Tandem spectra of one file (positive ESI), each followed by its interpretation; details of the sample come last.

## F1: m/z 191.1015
43.018 [4] C2H3O+
44.051 [15]
56.048 [21]
58.065 [100] C3H8N+
88.039 [6] C3H6NO2+
93.069 [11]
131.086 [22]
132.064 [12]
145.100 [6]
Ion formula probably C7H15N2O4+. The call may need more than this one scan. (p = 0.80). tR 58.3 min.

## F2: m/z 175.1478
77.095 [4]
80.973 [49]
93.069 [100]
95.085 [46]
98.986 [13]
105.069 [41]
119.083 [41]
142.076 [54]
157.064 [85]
Ion formula probably C13H19+. Some main peaks are unassigned, so the spectrum may be mixed. tR 105.8 min.

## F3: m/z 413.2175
45.035 [45]
45.045 [75]
57.070 [72] C4H9+
59.060 [100] C2H7N2+
109.100 [37]
210.147 [24] C10H18N4O+•
214.179 [12]
413.215 [33] precursor
Ion formula probably C22H29N4O4+. (p = 0.51). tR 112.2 min.
Possible structures for C22H28N4O4 [M+H]+ (probability): COc1ccc(-c2ccnc(NC3COC4C(NC(=O)C(C)(C)C)COC34)n2)cc1 (19%) | other (81%)

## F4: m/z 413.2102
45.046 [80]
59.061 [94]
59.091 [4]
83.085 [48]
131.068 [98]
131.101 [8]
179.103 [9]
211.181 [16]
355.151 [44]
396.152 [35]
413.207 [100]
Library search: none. Formula: undetermined. Low-mass fragments fit 83.085 C6H11+, 59.061 C2H7N2+. tR 116.5 min.

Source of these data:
Species: Homo sapiens
Mass spectrometer: 6545 Q-TOF LC/MS
Run details: dose: 8 uL injection
Title: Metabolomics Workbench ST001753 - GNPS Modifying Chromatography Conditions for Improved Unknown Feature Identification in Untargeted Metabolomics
